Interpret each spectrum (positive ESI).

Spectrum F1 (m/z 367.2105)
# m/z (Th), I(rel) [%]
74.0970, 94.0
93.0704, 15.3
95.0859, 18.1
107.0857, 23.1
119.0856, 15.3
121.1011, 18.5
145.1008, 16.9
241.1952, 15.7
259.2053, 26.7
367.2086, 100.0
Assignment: Fragments with one fitting formula: 119.0856 C9H11+, 107.0857 C8H11+, 95.0859 C7H11+, 93.0704 C7H9+, 74.0970 C4H12N+. No confident formula. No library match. It comes off at 5.0 min.

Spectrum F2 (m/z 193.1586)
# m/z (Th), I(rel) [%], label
93.0704, 11.1, C7H9+ loss of C6H12O
109.1014, 20.0, C8H13+ loss of C5H8O
119.0856, 13.8, C9H11+ loss of C4H10O
133.1010, 10.7, 
135.0441, 14.3, 
135.1167, 18.2, 
137.0961, 78.1, C9H13O+ loss of C4H8
147.1166, 12.5, 
175.1482, 17.6, C13H19+ loss of H2O
193.1586, 100.0, C13H21O+ precursor
Assignment: Ion C13H21O+, likely [M+H]+ of C13H20O; structure open. (p = 0.76). It comes off at 5.0 min.
Candidates for C13H20O [M+H]+, with the chance of each: Ionone, CC(=O)C=CC1C(C)=CCCC1(C)C: 42%; 3,5,5-trimethyl-6-(2-methylprop-1-enyl)cyclohex-3-en-1-one, CC(C)=CC1C(=O)CC(C)=CC1(C)C: 4%; none of these: 54%

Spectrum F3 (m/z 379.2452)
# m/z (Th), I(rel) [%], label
74.0970, 43.7, 
81.0706, 5.4, C6H9+
93.0701, 5.5, C7H9+
95.0859, 7.7, C7H11+
107.0860, 8.0, C8H11+
121.1016, 5.7, 
133.1017, 5.1, 
137.0597, 20.0, C8H9O2+
347.1847, 11.1, 
379.2469, 100.0, C20H36NaO5+ precursor
Assignment: Best ion formula, uncertain: C20H36NaO5+. This spectrum alone may not be enough to confirm it. (p = 0.52). It comes off at 5.0 min.

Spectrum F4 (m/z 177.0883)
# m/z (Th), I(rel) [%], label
55.0298, 7.0, C2H3N2+ loss of C5H6N4
69.0453, 54.7, C3H5N2+ loss of C4H4N4
93.0704, 6.5, 
95.0859, 9.9, 
96.0560, 17.7, C4H6N3+ loss of C3H3N3
119.0857, 7.2, 
123.0664, 6.4, C5H7N4+ loss of C2H2N2
147.0440, 14.7, 
159.1167, 9.7, 
177.0883, 100.0, C7H9N6+ precursor
Assignment: Best ion formula, uncertain: C7H9N6+. (p = 0.81). It comes off at 5.0 min.

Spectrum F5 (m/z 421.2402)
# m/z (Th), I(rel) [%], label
57.0705, 8.1, C4H9+
74.0970, 83.7, C4H12N+
177.0883, 100.0, C7H9N6+
178.0916, 8.5, 
207.0989, 64.3, C8H11N6O+
208.1017, 5.8, 
217.8670, 3.1, 
253.1400, 4.7, C9H21N2O6+ loss of C7H12N4O
283.1509, 12.9, C10H23N2O7+ loss of C6H10N4
403.2087, 6.8, 
Assignment: Tentatively COCOCN(COC)c1nc(N(COC)COC)nc(N(COC)COC)n1 (C16H32N6O7, [M+H]+). Class: Organonitrogen compounds. (p = 0.70). It comes off at 5.0 min.
Candidates for C16H32N6O7 [M+H]+, with the chance of each: COCOCN(COC)c1nc(N(COC)COC)nc(N(COC)COC)n1: 70%; none of these: 30%

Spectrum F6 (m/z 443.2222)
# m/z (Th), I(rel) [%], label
57.0705, 9.2, C4H9+
74.0970, 100.0, C4H12N+
75.1002, 6.2, 
107.0858, 6.0, C8H11+
177.0885, 17.9, 
207.0991, 9.0, 
381.1857, 12.3, C14H26N6NaO5+ loss of C2H6O2
383.2004, 5.7, 
413.2119, 9.3, C15H30N6NaO6+ loss of CH2O
443.2230, 39.4, C16H32N6NaO7+ precursor
Assignment: Likely COCOCN(COC)c1nc(N(COC)COC)nc(N(COC)COC)n1 (C16H32N6O7, [M+Na]+). Class: Organonitrogen compounds. This ion alone may not settle the call. (p = 0.71). It comes off at 5.0 min.

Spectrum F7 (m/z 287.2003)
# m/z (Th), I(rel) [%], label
81.0704, 16.9, C6H9+
95.0859, 23.4, C7H11+ loss of C12H16O2
109.1015, 24.4, C8H13+ loss of C11H14O2
124.0395, 17.3, 
138.0549, 19.2, 
147.1167, 17.2, 
159.1167, 16.9, 
232.1331, 100.0, 
241.1948, 23.9, C18H25+ loss of CH2O2
287.1995, 26.5, C19H27O2+ precursor
Assignment: The ion is C19H27O2+. (p = 0.98). It comes off at 5.1 min.

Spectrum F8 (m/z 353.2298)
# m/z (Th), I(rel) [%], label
74.0971, 20.7, 
81.0705, 8.6, C6H9+
95.0858, 8.1, C7H11+
107.0859, 8.4, C8H11+
109.1014, 6.5, C8H13+
119.0859, 5.4, C9H11+
121.1016, 6.6, 
219.0285, 17.2, 
295.0974, 10.2, 
353.2299, 100.0, C18H34NaO5+ precursor
Assignment: Best ion formula, uncertain: C18H34NaO5+. This ion alone may not settle the call. (p = 0.50). It comes off at 5.1 min.

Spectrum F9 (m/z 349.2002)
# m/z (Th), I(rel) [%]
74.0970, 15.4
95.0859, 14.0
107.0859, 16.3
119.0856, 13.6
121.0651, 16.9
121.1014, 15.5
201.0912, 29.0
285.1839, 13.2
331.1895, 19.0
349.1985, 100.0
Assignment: Mass differences fit H2O to 331.1895, CH2O2 + H2O to 285.1839. Fragments with one fitting formula: 121.0651 C8H9O+, 119.0856 C9H11+, 107.0859 C8H11+, 95.0859 C7H11+, 74.0970 C4H12N+. No confident formula. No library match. It comes off at 5.1 min.

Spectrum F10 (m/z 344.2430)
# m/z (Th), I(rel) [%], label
74.0970, 100.0, C4H12N+
81.0704, 43.4, C6H9+
93.0705, 37.0, C7H9+
95.0859, 48.1, C7H11+
107.0860, 59.0, C8H11+
109.1015, 48.7, C8H13+
121.1015, 35.5, 
211.1120, 36.2, 
283.1687, 42.2, 
285.1847, 40.6, 
Assignment: Best ion formula, uncertain: C18H34NO5+. (p = 0.83). It comes off at 5.1 min.

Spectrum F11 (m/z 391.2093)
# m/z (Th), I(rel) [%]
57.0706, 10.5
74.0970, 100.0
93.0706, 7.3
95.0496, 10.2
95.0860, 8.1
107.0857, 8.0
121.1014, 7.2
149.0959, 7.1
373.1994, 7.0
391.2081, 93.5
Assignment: Ion C20H32NaO6+, likely [M+Na]+ of C20H32O6; structure open. It comes off at 5.1 min.

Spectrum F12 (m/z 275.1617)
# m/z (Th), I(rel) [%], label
81.0705, 10.6, C6H9+ loss of C9H15NaO3
93.0703, 9.3, C7H9+ loss of C8H15NaO3
95.0859, 12.4, C7H11+ loss of C8H13NaO3
107.0856, 10.5, C8H11+ loss of C7H13NaO3
119.0857, 10.0, C9H11+ loss of C6H13NaO3
121.1013, 14.7, 
133.1015, 9.2, 
147.0805, 8.7, C10H11O+ loss of C5H13NaO2
229.1590, 8.7, 
275.1622, 100.0, C15H24NaO3+ precursor
Assignment: Best ion formula, uncertain: C15H24NaO3+. This ion alone may not settle the call. (p = 0.50). It comes off at 5.2 min.

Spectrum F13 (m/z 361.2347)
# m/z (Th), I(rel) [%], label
74.0969, 9.8, 
81.0705, 6.5, C6H9+
95.0859, 7.2, C7H11+
107.0857, 7.5, C8H11+
119.0857, 6.1, C9H11+
135.0802, 5.7, C9H11O+
267.1740, 8.8, 
285.1847, 9.1, 
345.2078, 6.7, 
361.2363, 100.0, C20H34NaO4+ precursor
Assignment: Best ion formula, uncertain: C20H34NaO4+. A better scan would help confirm this. (p = 0.83). It comes off at 5.2 min.

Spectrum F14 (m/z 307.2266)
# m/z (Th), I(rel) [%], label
81.0704, 75.5, C6H9+
93.0703, 69.6, C7H9+
95.0860, 93.8, C7H11+
107.0857, 98.2, C8H11+
109.1014, 59.2, C8H13+ loss of C11H18O3
135.1168, 88.5, 
147.1166, 84.3, 
159.1168, 71.2, 
229.1587, 100.0, C16H21O+ loss of C3H10O2
271.2050, 69.7, C19H27O+ loss of 2 H2O
Assignment: Ion C19H31O3+, likely [M+H]+ of C19H30O3; structure open. (p = 0.85). It comes off at 5.2 min.
Candidates for C19H30O3 [M+H]+, with the chance of each: Oxandrolone, CC12COC(=O)CC1CCC1C2CCC2(C)C1CCC2(C)O: 46%; C=C1CCC2C(CO)(CCC3C(C)(C(=O)O)CCCC23C)C1: 7%; CC12CCC(=O)OC1CCC1C2CCC2(C)C1CCC2(C)O: 7%; CC12CCC3C(CCC4CC5(O)CCC43CO5)C1CCC2O: 4%; CC1CCC2C(=C1CO)CCC1C(C)(C(=O)O)CCCC21C: 3%; none of these: 33%

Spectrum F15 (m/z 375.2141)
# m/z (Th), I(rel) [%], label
74.0969, 49.4, 
81.0703, 11.3, C6H9+
95.0859, 14.2, C7H11+
107.0857, 14.7, C8H11+
119.0857, 11.7, C9H11+
133.1010, 10.9, 
145.1011, 12.7, 
151.0390, 10.4, C8H7O3+
359.2210, 10.5, 
375.2147, 100.0, C20H32NaO5+ precursor
Assignment: Ion C20H32NaO5+, likely [M+Na]+ of C20H32O5; structure open. (p = 0.95). It comes off at 5.3 min.

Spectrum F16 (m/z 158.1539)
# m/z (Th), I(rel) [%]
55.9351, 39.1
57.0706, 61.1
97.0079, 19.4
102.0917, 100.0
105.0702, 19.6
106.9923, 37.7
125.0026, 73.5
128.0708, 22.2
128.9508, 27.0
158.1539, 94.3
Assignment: Ion C9H20NO+, likely [M+H]+ of C9H19NO; structure open. It comes off at 5.3 min.

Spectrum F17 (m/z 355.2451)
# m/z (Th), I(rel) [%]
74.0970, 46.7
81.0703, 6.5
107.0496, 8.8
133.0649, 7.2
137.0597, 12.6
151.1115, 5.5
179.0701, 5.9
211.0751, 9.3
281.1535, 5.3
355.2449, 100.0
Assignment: The ion is C18H36NaO5+. This ion alone may not settle the call. It comes off at 5.3 min.

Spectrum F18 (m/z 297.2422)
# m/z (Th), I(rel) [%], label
67.0548, 62.7, C5H7+
69.0705, 33.1, C5H9+
81.0704, 98.6, C6H9+
93.0703, 26.4, C7H9+
95.0859, 100.0, C7H11+
107.0858, 22.5, C8H11+ loss of C10H22O3
109.1014, 50.8, C8H13+ loss of C10H20O3
121.1013, 25.7, 
123.1170, 23.7, 
279.2317, 28.7, C18H31O2+ loss of H2O
Assignment: A weak lead: FA 18:1;O2, C18H34O4, [M+H-H2O]+. (p = 0.55). It comes off at 5.3 min.

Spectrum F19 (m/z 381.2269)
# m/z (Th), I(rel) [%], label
74.0970, 100.0, 
107.0857, 19.3, C8H11+
227.1429, 15.1, 
245.1533, 16.7, C16H21O2+ loss of C5H12O4
267.1743, 28.0, C19H23O+ loss of C2H10O5
285.1847, 46.6, C19H25O2+ loss of C2H8O4
303.1949, 59.9, C19H27O3+ loss of C2H6O3
304.1981, 14.8, 
345.2058, 30.7, C21H29O4+ loss of 2 H2O
381.2232, 23.7, C21H33O6+ precursor
Assignment: Ion C21H33O6+, likely [M+H]+ of C21H32O6; structure open. (p = 0.78). It comes off at 5.3 min.

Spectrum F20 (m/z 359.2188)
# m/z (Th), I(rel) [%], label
74.0970, 19.3, 
93.0702, 6.4, C7H9+
95.0860, 7.8, C7H11+
133.1011, 6.0, 
137.0597, 14.8, C8H9O2+
177.0883, 54.9, C9H14NaO2+ loss of C11H18O2
178.0917, 6.5, 
207.0986, 14.0, C10H16NaO3+ loss of C10H16O
341.2097, 13.6, C20H30NaO3+ loss of H2O
359.2198, 100.0, C20H32NaO4+ precursor
Assignment: Best ion formula, uncertain: C20H32NaO4+. (p = 0.86). It comes off at 5.4 min.
Candidates for C20H32O4 [M+Na]+, with the chance of each: Prostaglandin A1, CCCCCC(O)C=CC1C=CC(=O)C1CCCCCCC(=O)O: 26%; PGB1, CCCCCC(O)C=CC1=C(CCCCCCC(=O)O)C(=O)CC1: 9%; none of these: 65%

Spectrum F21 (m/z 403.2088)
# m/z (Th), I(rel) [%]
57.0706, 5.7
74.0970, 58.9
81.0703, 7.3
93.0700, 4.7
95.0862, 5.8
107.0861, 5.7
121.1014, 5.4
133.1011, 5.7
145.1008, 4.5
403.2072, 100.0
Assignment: Fragments with one fitting formula: 107.0861 C8H11+, 93.0700 C7H9+, 81.0703 C6H9+, 74.0970 C4H12N+. No confident formula. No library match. It comes off at 5.4 min.

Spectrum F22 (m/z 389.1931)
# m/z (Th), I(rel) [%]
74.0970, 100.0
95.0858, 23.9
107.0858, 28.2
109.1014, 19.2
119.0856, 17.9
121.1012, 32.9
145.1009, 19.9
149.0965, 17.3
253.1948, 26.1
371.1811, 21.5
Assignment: Fragments with one fitting formula: 119.0856 C9H11+, 109.1014 C8H13+, 107.0858 C8H11+, 95.0858 C7H11+. No confident formula. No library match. It comes off at 5.4 min.

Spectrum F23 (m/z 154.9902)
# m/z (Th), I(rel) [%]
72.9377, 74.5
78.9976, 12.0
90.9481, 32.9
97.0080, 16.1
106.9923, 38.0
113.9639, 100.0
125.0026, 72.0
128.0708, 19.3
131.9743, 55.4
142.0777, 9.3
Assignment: Likely iron adduct ion: FeC4H7N2O+. (p = 0.90). It comes off at 5.4 min.

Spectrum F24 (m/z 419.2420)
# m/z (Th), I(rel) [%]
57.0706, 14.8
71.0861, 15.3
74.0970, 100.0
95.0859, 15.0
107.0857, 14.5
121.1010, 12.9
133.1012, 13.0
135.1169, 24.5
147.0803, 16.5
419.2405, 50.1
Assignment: Fragments with one fitting formula: 147.0803 C10H11O+, 107.0857 C8H11+, 95.0859 C7H11+, 74.0970 C4H12N+. No confident formula. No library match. It comes off at 5.4 min.

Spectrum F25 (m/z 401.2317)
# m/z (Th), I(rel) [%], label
57.0705, 11.0, C4H9+
74.0970, 100.0, 
95.0859, 11.9, C7H11+
107.0858, 14.5, C8H11+
119.0860, 9.6, C9H11+
133.1011, 11.1, 
135.1169, 15.7, 
145.0652, 11.3, C10H9O+
145.1013, 10.9, 
187.1117, 28.0, C13H15O+
Assignment: The ion is C24H33O5+. (p = 1.00). It comes off at 5.4 min.

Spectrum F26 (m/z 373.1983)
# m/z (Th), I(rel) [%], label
74.0970, 48.5, 
81.0705, 12.7, C6H9+
95.0859, 12.8, C7H11+
107.0859, 13.5, C8H11+
119.0857, 12.5, C9H11+
121.1013, 11.4, 
133.1012, 11.8, 
291.2318, 11.3, 
357.2053, 11.5, 
373.1979, 100.0, C20H30NaO5+ precursor
Assignment: Ion C20H30NaO5+, likely [M+Na]+ of C20H30O5; structure open. (p = 0.94). It comes off at 5.4 min.

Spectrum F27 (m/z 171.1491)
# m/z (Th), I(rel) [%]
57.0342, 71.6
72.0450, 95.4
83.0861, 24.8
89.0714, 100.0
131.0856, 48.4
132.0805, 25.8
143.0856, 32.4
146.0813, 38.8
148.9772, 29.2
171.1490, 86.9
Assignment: Ion C9H19N2O+, likely [M+H]+ of C9H18N2O; structure open. It comes off at 5.4 min.

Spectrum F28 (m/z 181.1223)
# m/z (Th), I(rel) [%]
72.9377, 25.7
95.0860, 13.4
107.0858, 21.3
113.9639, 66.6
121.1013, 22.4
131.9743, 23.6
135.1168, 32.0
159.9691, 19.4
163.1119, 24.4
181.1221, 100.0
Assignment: The ion is C11H17O2+. It comes off at 5.4 min.

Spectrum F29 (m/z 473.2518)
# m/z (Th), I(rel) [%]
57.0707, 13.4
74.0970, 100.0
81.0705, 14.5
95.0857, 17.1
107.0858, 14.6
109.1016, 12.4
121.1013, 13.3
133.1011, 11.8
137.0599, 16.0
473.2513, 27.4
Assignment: Fragments with one fitting formula: 137.0599 C8H9O2+, 109.1016 C8H13+, 107.0858 C8H11+, 95.0857 C7H11+. No confident formula. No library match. It comes off at 5.4 min.

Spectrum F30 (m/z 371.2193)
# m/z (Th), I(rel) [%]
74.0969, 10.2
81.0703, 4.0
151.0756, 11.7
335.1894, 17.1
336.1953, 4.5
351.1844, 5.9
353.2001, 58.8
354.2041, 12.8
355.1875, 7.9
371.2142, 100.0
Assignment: Fragments with one fitting formula: 151.0756 C9H11O2+, 81.0703 C6H9+, 74.0969 C4H12N+. No confident formula. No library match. It comes off at 5.5 min.

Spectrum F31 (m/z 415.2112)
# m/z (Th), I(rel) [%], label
74.0970, 19.2, 
81.0703, 3.6, 
95.0860, 4.2, C7H11+
101.0237, 3.9, 
145.1014, 7.0, 
173.0960, 6.2, C12H13O+
201.0910, 100.0, C13H13O2+
202.0943, 14.7, 
215.1060, 4.2, C14H15O2+
297.1855, 7.1, C20H25O2+ loss of C4H6O4
Assignment: Ion C24H31O6+, likely [M+H]+ of C24H30O6; structure open. Class: Prenol lipids. (p = 0.85). It comes off at 5.5 min.

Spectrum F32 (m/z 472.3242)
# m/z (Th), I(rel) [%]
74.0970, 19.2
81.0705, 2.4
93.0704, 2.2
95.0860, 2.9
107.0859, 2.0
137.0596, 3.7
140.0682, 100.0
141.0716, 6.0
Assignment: Formula candidates: C23H47NNaO7+ (79% of fragment height). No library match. It comes off at 5.5 min.

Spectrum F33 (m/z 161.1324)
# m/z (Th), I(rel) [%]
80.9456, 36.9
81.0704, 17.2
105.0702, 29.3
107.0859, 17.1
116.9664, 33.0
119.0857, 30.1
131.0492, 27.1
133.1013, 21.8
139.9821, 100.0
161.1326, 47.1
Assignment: The ion is C12H17+. It comes off at 5.5 min.

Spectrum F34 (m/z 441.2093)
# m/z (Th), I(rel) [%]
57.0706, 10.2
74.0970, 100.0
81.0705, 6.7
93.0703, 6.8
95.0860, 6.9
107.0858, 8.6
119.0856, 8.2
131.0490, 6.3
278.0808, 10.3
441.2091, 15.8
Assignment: Fragments with one fitting formula: 131.0490 C9H7O+, 119.0856 C9H11+, 107.0858 C8H11+, 95.0860 C7H11+, 93.0703 C7H9+, 81.0705 C6H9+, 74.0970 C4H12N+. No confident formula. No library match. It comes off at 5.5 min.

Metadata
Source given for the study: environmental samples
Mass spectrometer: Q Exactive HF
Preparation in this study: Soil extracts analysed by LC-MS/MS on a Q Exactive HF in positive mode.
Material: forest soil
Setting: forest
Method: positive mode LC-MS/MS, Q Exactive HF
Title: Tuebingen Forest Soil Meta-Metabolome
